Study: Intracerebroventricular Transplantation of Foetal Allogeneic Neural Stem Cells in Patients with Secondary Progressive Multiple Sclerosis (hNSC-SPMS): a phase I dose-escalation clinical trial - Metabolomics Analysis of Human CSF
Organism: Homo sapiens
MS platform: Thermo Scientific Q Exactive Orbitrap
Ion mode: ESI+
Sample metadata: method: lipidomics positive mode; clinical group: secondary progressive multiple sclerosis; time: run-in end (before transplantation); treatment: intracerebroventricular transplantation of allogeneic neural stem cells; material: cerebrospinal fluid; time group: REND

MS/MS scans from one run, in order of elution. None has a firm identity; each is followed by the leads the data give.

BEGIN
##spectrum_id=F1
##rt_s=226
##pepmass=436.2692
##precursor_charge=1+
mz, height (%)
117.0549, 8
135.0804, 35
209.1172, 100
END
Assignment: Likely CC(C)OCC(O)COc1ccc(C(C)(C)c2ccc(OCC(O)CO)cc2)cc1 (C24H34O6, [M+NH4]+). Estimated probability 0.78.
Annotated peaks: 117.0549 = C5H9O3+; 135.0804 = C9H11O+; 209.1172 = C12H17O3+
Structure candidates for C24H34O6 [M+NH4]+, most likely first: 0.78 CC(C)OCC(O)COc1ccc(C(C)(C)c2ccc(OCC(O)CO)cc2)cc1; 0.22 something else

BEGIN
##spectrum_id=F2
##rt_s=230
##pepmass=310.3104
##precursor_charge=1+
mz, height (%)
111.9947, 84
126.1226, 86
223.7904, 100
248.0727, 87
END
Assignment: Tentative composition C20H40NO+. Much of the strong signal is not assigned to this ion.

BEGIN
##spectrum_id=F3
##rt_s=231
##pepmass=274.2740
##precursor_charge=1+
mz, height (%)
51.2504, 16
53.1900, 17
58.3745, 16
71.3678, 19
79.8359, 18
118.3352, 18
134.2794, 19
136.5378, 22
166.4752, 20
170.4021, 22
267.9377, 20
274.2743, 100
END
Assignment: Tentative composition C16H36NO2+. This scan alone may not settle the call. Much of the strong signal is not assigned to this ion.

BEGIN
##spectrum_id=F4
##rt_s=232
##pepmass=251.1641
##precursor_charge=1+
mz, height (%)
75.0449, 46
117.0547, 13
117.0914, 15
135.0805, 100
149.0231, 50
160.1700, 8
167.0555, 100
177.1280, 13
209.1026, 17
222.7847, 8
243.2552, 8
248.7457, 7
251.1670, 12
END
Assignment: Tentative composition C15H23O3+. Estimated probability 0.76.
Annotated peaks: 75.0449 = C3H7O2+; 117.0547 = C5H9O3+; 117.0914 = C6H13O2+; 135.0805 = C9H11O+; 177.1280 = C12H17O+; 251.1670 = C15H23O3+ (precursor)

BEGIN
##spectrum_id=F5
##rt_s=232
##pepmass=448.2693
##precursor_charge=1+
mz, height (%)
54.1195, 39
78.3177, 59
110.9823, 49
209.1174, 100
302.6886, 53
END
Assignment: Tentative composition C25H38NO6+. Much of the strong signal is not assigned to this ion.

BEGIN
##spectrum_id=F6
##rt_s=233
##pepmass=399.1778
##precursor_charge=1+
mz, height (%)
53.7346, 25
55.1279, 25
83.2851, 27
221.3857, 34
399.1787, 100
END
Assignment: Tentative composition C21H28NaO6+. This ion alone may not settle the call. Much of the strong signal is not assigned to this ion.

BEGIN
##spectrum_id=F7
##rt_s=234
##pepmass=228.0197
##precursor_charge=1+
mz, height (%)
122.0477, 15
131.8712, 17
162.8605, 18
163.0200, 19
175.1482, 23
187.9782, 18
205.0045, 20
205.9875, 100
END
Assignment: Probably not a sample metabolite as such: chromium adduct ion, CrC6H12N2O4+. Estimated probability 0.62. The spectrum may be mixed.

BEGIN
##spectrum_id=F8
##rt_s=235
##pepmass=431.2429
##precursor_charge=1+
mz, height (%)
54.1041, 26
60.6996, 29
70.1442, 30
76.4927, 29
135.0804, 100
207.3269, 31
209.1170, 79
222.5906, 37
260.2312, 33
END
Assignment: Tentative composition C25H35O6+. Much of the strong signal is not assigned to this ion.
